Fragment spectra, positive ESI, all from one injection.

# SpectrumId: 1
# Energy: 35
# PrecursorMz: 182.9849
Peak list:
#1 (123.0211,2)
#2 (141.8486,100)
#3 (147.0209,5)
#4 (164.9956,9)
Reads as inorganic or metal-containing ion. This scan alone may not settle the call. Estimated probability 0.78. The spectrum may be mixed. Retention 10.5 min.

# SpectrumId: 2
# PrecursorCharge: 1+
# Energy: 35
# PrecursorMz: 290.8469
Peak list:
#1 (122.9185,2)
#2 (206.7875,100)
Reads as inorganic or metal-containing ion. This scan alone may not settle the call. Estimated probability 0.78. Retention 11.2 min.

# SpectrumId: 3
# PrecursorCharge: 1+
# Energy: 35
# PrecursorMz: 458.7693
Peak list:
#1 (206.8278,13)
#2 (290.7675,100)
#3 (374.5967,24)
Reads as inorganic or metal-containing ion. This scan alone may not settle the call. Estimated probability 0.78. Retention 10.7 min.

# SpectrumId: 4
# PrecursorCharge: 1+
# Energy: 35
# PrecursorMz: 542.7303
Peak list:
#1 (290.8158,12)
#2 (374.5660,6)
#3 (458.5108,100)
Reads as inorganic or metal-containing ion. This scan alone may not settle the call. Estimated probability 0.78. Retention 10.7 min.

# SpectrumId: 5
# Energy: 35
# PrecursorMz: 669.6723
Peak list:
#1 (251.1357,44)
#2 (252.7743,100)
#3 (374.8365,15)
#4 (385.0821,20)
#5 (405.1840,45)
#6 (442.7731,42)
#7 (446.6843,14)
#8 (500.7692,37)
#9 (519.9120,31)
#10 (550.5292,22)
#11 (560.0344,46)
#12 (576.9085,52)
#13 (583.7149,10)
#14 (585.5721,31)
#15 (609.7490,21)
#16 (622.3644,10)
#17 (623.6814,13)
Reads as inorganic or metal-containing ion. Estimated probability 0.65. Retention 11.3 min.

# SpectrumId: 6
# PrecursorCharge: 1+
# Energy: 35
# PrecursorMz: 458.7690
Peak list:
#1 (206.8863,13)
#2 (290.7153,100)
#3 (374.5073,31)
Reads as inorganic or metal-containing ion. This scan alone may not settle the call. Estimated probability 0.78. Retention 10.6 min.

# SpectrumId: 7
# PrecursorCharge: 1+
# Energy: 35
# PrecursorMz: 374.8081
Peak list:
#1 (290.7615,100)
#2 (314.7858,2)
Reads as inorganic or metal-containing ion. This scan alone may not settle the call. Estimated probability 0.78. Retention 11.2 min.

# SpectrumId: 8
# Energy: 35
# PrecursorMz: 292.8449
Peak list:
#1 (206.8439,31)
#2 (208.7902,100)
Reads as inorganic or metal-containing ion. Estimated probability 0.65. Retention 10.9 min.

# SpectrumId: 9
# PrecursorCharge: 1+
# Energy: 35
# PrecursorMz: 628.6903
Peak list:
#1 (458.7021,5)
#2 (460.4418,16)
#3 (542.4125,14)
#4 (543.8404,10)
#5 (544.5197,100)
Reads as inorganic or metal-containing ion. Estimated probability 0.65. Retention 10.8 min.

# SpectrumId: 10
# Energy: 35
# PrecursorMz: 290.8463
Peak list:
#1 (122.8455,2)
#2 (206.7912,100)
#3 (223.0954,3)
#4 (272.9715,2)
Reads as inorganic or metal-containing ion. Estimated probability 0.65. Retention 10.6 min.

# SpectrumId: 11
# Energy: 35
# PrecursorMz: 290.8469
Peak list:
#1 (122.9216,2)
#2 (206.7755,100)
Reads as inorganic or metal-containing ion. This scan alone may not settle the call. Estimated probability 0.78. Retention 11.2 min.

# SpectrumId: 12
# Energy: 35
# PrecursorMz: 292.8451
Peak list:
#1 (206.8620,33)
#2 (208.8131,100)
Reads as inorganic or metal-containing ion. This scan alone may not settle the call. Estimated probability 0.78. Retention 11.4 min.

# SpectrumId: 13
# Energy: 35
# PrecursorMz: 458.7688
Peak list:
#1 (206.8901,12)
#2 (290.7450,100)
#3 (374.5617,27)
Reads as inorganic or metal-containing ion. This scan alone may not settle the call. Estimated probability 0.78. Retention 10.6 min.

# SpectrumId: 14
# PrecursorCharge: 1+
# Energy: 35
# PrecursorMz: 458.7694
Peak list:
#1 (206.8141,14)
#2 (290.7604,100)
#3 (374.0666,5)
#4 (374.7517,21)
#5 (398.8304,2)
Reads as inorganic or metal-containing ion. Estimated probability 0.65. Retention 11.2 min.

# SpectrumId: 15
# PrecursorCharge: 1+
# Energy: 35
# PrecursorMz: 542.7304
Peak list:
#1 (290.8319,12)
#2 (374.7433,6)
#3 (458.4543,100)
Reads as inorganic or metal-containing ion. This scan alone may not settle the call. Estimated probability 0.78. Retention 10.7 min.

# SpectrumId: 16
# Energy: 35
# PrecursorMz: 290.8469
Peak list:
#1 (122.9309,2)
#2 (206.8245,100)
Reads as inorganic or metal-containing ion. This scan alone may not settle the call. Estimated probability 0.78. Retention 11.2 min.

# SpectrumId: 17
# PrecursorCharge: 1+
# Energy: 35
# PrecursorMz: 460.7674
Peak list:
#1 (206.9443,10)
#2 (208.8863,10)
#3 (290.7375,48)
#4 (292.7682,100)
Reads as inorganic or metal-containing ion. Estimated probability 0.65. Retention 10.9 min.

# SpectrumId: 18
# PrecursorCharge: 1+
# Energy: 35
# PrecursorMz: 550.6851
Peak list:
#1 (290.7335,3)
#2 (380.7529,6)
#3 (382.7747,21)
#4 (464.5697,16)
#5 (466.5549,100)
Reads as inorganic or metal-containing ion. Estimated probability 0.65. Retention 11.0 min.

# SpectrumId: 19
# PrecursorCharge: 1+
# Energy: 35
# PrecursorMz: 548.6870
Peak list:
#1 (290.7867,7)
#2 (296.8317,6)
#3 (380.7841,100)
Reads as inorganic or metal-containing ion. Estimated probability 0.65. Retention 10.9 min.

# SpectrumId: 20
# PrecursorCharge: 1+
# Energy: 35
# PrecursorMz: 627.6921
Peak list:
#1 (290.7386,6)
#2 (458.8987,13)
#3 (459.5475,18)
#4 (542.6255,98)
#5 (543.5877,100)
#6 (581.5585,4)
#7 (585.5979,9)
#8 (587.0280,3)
Reads as inorganic or metal-containing ion. Estimated probability 0.65. Retention 10.9 min.

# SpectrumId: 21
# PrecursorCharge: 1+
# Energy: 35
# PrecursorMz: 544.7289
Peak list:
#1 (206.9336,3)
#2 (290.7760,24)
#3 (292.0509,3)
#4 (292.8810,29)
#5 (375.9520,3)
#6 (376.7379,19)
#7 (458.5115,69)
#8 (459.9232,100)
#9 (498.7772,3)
Reads as inorganic or metal-containing ion. Estimated probability 0.65. Retention 11.3 min.

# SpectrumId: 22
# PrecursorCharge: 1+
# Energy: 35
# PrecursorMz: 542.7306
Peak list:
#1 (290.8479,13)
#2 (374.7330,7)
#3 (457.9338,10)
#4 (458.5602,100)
Reads as inorganic or metal-containing ion. This scan alone may not settle the call. Estimated probability 0.78. Retention 11.2 min.

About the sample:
Listed for the study as a whole: Petroselinum crispum, blank sample
MS platform: LTQ-FT (Thermo Fisher Scientific)
Sample: tissue: shoot; cultivar: Paramount; organism: Petroselinum crispum
Study: LC-MS analysis of parsley
Repository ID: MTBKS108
